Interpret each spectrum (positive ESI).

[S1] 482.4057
strong (>30%): 89.0599 133.0861
medium (5-30%): 57.0704 [C4H9+] 71.0859 [C5H11+] 85.1014 [C6H13+] 160.1123 [C11H14N+] 163.1119 [C11H15O+] 177.1124 190.1228 [C12H16NO+] 223.0640 262.1077 280.1182 283.1756 [C12H27O7+] 301.0586 336.1809
weak (<5%): 90.0632 121.0651 [C8H9O+] 225.0434 225.0603 234.1128 236.1286 299.0622
Assignment: Ion formula C25H56NO7+; adduct and structure open. This scan alone may not settle the call. Estimated probability 0.94. tR 6.1 min.

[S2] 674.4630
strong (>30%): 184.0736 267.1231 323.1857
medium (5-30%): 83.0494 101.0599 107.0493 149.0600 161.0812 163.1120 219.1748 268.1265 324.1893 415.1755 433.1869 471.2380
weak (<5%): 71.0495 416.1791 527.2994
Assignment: Fragments with one fitting formula: 163.1120 C11H15O+, 161.0812 C7H13O4+, 107.0493 C7H7O+, 101.0599 C5H9O2+, 83.0494 C5H7O+. tR 6.1 min.

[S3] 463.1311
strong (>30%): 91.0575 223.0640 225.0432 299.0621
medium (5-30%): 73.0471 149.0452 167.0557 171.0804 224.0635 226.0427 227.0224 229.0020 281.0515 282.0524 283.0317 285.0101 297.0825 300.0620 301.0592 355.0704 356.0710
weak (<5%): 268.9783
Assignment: Fragments with one fitting formula: 149.0452 C5H9O5+. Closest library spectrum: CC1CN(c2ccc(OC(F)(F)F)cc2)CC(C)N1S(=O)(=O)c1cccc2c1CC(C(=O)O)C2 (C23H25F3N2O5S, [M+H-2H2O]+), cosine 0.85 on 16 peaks; too weak to name it. tR 6.2 min.

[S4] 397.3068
strong (>30%): 89.0598 153.0549 [C8H9O3+] 175.0158 231.0784
medium (5-30%): 55.0548 [C4H7+] 57.0705 [C4H9+] 69.0703 [C5H9+] 71.0860 [C5H11+] 72.0892 81.0701 [C6H9+] 85.1014 [C6H13+] 90.0633 91.0640 109.1015 [C8H13+] 111.1170 [C8H15+] 123.1171 [C9H15+] 133.0861 134.0894 135.0903 171.0653 [C8H11O4+] 194.1179 [C11H16NO2+] 195.1230 196.1263 197.1276 227.1283 [C12H19O4+] 232.0818 287.1413 379.3336
Assignment: Ion formula probably C22H41N2O4+. The call may need more than this one scan. Estimated probability 0.67. tR 6.1 min.

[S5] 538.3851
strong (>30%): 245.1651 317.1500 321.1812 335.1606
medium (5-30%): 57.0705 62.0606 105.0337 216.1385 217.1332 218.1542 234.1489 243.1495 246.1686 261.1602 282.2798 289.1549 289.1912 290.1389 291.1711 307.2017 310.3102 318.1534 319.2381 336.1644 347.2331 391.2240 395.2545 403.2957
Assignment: Fragments with one fitting formula: 62.0606 C2H8NO+, 57.0705 C4H9+. tR 6.2 min.

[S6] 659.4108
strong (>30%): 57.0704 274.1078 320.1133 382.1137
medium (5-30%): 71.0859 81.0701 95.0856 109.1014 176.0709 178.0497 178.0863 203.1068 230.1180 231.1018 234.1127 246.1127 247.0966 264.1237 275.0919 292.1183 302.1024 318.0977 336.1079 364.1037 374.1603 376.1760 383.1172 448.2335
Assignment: Fragments with one fitting formula: 109.1014 C8H13+, 95.0856 C7H11+, 81.0701 C6H9+, 71.0859 C5H11+, 57.0704 C4H9+. tR 6.2 min.

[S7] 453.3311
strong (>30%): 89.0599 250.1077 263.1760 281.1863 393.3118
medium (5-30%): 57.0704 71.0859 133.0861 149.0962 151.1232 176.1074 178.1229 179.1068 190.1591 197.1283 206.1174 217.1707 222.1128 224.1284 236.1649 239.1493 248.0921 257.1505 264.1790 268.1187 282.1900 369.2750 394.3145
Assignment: Fragments with one fitting formula: 151.1232 C9H15N2+, 149.0962 C10H13O+, 133.0861 C6H13O3+, 89.0599 C4H9O2+, 71.0859 C5H11+, 57.0704 C4H9+. tR 6.0 min.

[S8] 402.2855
strong (>30%): 109.0650 [C7H9O+] 181.0497 [C9H9O4+] 209.0811 [C11H13O4+]
medium (5-30%): 57.0704 [C4H9+] 71.0859 [C5H11+] 107.0857 [C8H11+] 135.0806 [C9H11O+] 137.0599 [C8H9O2+] 137.0963 [C9H13O+] 153.0548 [C8H9O3+] 153.0912 [C9H13O2+] 163.0755 [C10H11O2+] 167.1069 [C10H15O2+] 181.0860 [C10H13O3+] 182.0531 199.0603 [C9H11O5+] 210.0845 213.1123 [C11H17O4+] 241.1073 255.1229 311.1856
weak (<5%): 110.0683 155.0705 [C8H11O3+] 171.0654 [C8H11O4+] 195.1016 [C11H15O3+] 199.0966 [C10H15O4+]
Assignment: Ion C21H40NO6+, likely [M+NH4]+ of C21H36O6; structure open. This scan alone may not settle the call. Estimated probability 0.90. tR 6.1 min.
Ranked candidates for C21H36O6 [M+NH4]+: tributyl cyclohexane-1,2,4-tricarboxylate, CCCCOC(=O)C1CCC(C(=O)OCCCC)C(C(=O)OCCCC)C1, p=0.18; tributyl cyclohexane-1,2,3-tricarboxylate, CCCCOC(=O)C1CCCC(C(=O)OCCCC)C1C(=O)OCCCC, p=0.11; tributyl cyclohexane-1,3,5-tricarboxylate, CCCCOC(=O)C1CC(C(=O)OCCCC)CC(C(=O)OCCCC)C1, p=0.09; tris(2-methylpropyl) cyclohexane-1,2,3-tricarboxylate, CC(C)COC(=O)C1CCCC(C(=O)OCC(C)C)C1C(=O)OCC(C)C, p=0.07; tris(2-methylpropyl) cyclohexane-1,3,5-tricarboxylate, CC(C)COC(=O)C1CC(C(=O)OCC(C)C)CC(C(=O)OCC(C)C)C1, p=0.05; something else, p=0.50

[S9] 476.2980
strong (>30%): 213.0759 [C10H13O5+] 476.2989 [precursor]
medium (5-30%): 89.0599 90.9769 185.0812 [C9H13O4+] 195.0654 [C10H11O4+] 214.0791 269.1389 [C14H21O5+] 343.2116 [C18H31O6+]
weak (<5%): 57.0704 [C4H9+] 58.0317 71.0859 [C5H11+] 87.0444 [C4H7O2+] 119.0859 [C9H11+] 121.1017 [C9H13+] 123.0804 [C8H11O+] 149.0598 [C9H9O2+] 177.0910 [C11H13O2+] 235.0529 288.1118 347.1777 420.2355 [C21H35NNaO6+ loss of C4H8] 428.1265 473.3217
Assignment: Ion formula probably C25H43NNaO6+. This scan alone may not settle the call. Estimated probability 0.59. tR 6.1 min.

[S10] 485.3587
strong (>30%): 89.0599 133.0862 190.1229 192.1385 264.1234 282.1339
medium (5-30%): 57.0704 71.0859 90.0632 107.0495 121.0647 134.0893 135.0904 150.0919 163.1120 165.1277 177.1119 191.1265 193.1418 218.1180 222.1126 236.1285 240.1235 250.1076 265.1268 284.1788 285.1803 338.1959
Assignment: Fragments with one fitting formula: 165.1277 C11H17O+, 163.1120 C11H15O+, 150.0919 C9H12NO+, 133.0862 C6H13O3+, 121.0647 C8H9O+, 107.0495 C7H7O+, 89.0599 C4H9O2+, 71.0859 C5H11+, 57.0704 C4H9+. Tentative formulas, best first: C26H49N2O6+ 0.23. tR 6.0 min.

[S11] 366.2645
strong (>30%): 121.1014 [C9H13+] 173.0964 [C12H13O+] 194.1178 [C11H16NO2+] 201.0912 [C13H13O2+] 212.1283 [C11H18NO3+]
medium (5-30%): 57.0704 [C4H9+] 71.0859 [C5H11+] 96.0445 [C5H6NO+] 111.0443 [C6H7O2+] 125.0599 [C7H9O2+] 134.0966 [C9H12N+] 148.1122 [C10H14N+] 149.0964 [C10H13O+] 164.1436 [C11H18N+] 166.1229 [C10H16NO+] 167.1069 [C10H15O2+] 174.0996 176.1072 [C11H14NO+] 191.1545 195.1212 202.0945 213.1320 237.1601 324.2539 [C19H34NO3+ loss of C2H2O]
weak (<5%): 81.0702 [C6H9+] 107.0858 [C8H11+] 123.1169 [C9H15+] 139.1120 [C9H15O+]
Assignment: Ion C21H36NO4+, likely [M+H]+ of C21H35NO4; structure open. Estimated probability 0.83. tR 6.1 min.

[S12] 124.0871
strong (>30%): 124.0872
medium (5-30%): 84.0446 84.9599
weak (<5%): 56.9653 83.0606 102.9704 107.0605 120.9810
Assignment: Ion formula probably C6H10N3+. May be an in-source fragment. tR 6.0 min.

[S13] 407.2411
strong (>30%): 89.0599 195.1228 [C8H19O5+] 407.2409 [precursor]
medium (5-30%): 57.0704 [C4H9+] 71.0859 [C5H11+] 74.0968 85.1014 [C6H13+] 87.0442 [C4H7O2+] 99.0805 [C6H11O+] 103.0391 [C4H7O3+] 105.0337 [C7H5O+] 106.0371 133.0861 163.0968 [C7H15O4+] 177.1125 191.0916 [C8H15O5+] 209.1022 [C8H17O6+] 251.0472 295.1159 [C13H20NaO6+]
weak (<5%): 69.0703 [C5H9+] 77.0599 [C3H9O2+] 83.0858 [C6H11+] 90.9769 91.8901 95.0856 [C7H11+] 107.0704 [C4H11O3+] 151.0967 [C6H15O4+] 391.3415
Assignment: Ion formula probably C21H36NaO6+. This ion alone may not settle the call. Estimated probability 0.56. tR 6.0 min.

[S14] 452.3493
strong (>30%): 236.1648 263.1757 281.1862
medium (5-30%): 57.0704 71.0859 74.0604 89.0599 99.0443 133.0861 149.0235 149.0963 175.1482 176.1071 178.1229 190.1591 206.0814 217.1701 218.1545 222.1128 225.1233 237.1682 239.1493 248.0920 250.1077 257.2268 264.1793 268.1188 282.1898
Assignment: Fragments with one fitting formula: 149.0963 C10H13O+, 133.0861 C6H13O3+, 99.0443 C5H7O2+, 89.0599 C4H9O2+, 74.0604 C3H8NO+, 71.0859 C5H11+, 57.0704 C4H9+. tR 6.1 min.

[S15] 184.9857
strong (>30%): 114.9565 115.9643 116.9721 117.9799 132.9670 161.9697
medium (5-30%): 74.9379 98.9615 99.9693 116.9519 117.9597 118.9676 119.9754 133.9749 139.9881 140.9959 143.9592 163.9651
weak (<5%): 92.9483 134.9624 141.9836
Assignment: Reads as inorganic or metal-containing ion. Estimated probability 0.80. tR 6.0 min.

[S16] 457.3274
strong (>30%): 190.1228 [C12H16NO+] 208.1335 [C12H18NO2+] 209.1175 [C12H17O3+] 226.1441 [C12H20NO3+] 268.1548 [C14H22NO4+]
medium (5-30%): 57.0704 [C4H9+] 71.0860 [C5H11+] 107.0493 [C7H7O+] 121.0650 [C8H9O+] 121.1013 [C9H13+] 147.1169 [C11H15+] 162.1280 [C11H16N+] 163.1120 [C11H15O+] 164.1436 [C11H18N+] 180.1385 [C11H18NO+] 181.1226 [C11H17O2+] 191.1263 209.1370 227.1474 269.1583
weak (<5%): 81.0702 [C6H9+] 87.0443 [C4H7O2+] 95.0856 [C7H11+] 135.1170 [C10H15+] 145.1014 [C11H13+] 163.1313 224.1286 [C12H18NO3+] 225.1320
Assignment: Ion formula probably C24H45N2O6+. This ion alone may not settle the call. Estimated probability 0.50. tR 6.0 min.

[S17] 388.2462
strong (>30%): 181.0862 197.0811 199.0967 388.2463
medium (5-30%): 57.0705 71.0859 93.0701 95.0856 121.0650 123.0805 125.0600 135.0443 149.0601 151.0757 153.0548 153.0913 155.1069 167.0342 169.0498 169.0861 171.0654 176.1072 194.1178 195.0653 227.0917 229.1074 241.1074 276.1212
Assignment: Fragments with one fitting formula: 171.0654 C8H11O4+, 169.0498 C8H9O4+, 155.1069 C9H15O2+, 153.0913 C9H13O2+, 153.0548 C8H9O3+, 151.0757 C9H11O2+, 125.0600 C7H9O2+, 123.0805 C8H11O+, 121.0650 C8H9O+, 95.0856 C7H11+, 93.0701 C7H9+, 71.0859 C5H11+, 57.0705 C4H9+. tR 6.1 min.

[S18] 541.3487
strong (>30%): 228.1386 [C15H18NO+] 246.1131 [C14H16NO3+] 246.1493 [C15H20NO2+] 264.1227 [C14H18NO4+] 274.1434 [C16H20NO3+] 292.1185 [C15H18NO5+] 292.1547 [C16H22NO4+]
medium (5-30%): 57.0704 [C4H9+] 89.0598 105.0336 [C7H5O+] 145.0649 [C10H9O+] 151.0393 [C8H7O3+] 201.1277 [C14H17O+] 218.1180 [C13H16NO2+] 229.1226 [C15H17O2+] 234.1496 [C14H20NO2+] 247.1332 [C15H19O3+] 256.1335 [C16H18NO2+] 274.1078 [C15H16NO4+] 275.1479 293.1580 294.1705 [C16H24NO4+] 310.1654 [C16H24NO5+] 312.1808 [C16H26NO5+] 322.1844 348.2165 [C20H30NO4+] 366.1923 [C19H28NO6+] 366.2287 [C20H32NO5+]
Assignment: Ion C28H49N2O8+, likely [M+NH4]+ of C28H45NO8; structure open. Estimated probability 0.74. tR 5.9 min.

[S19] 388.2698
strong (>30%): 135.0442 [C8H7O2+] 153.0549 [C8H9O3+] 181.0861 [C10H13O3+] 199.0966 [C10H15O4+]
medium (5-30%): 57.0704 [C4H9+] 71.0859 [C5H11+] 93.0700 [C7H9+] 121.0650 [C8H9O+] 123.0807 [C8H11O+] 125.0600 [C7H9O2+] 149.0600 [C9H9O2+] 151.0755 [C9H11O2+] 153.0912 [C9H13O2+] 155.1069 [C9H15O2+] 167.0340 [C8H7O4+] 167.0706 [C9H11O3+] 169.0498 [C8H9O4+] 169.0862 [C9H13O3+] 171.0654 [C8H11O4+] 194.1178 [C11H16NO2+] 195.0652 [C10H11O4+] 197.0810 [C10H13O4+] 200.0998 227.0915 229.1075 [C11H17O5+] 241.1069 243.1229 [C12H19O5+] 276.1208
Assignment: Ion formula probably C20H38NO6+. The call may need more than this one scan. Estimated probability 0.55. tR 6.0 min.

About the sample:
Source: Mus musculus
MS platform: Q Exactive
Method: C18 positive mode DDA Q Exactive
Study: Maternal Infant Mouse Antibiotics
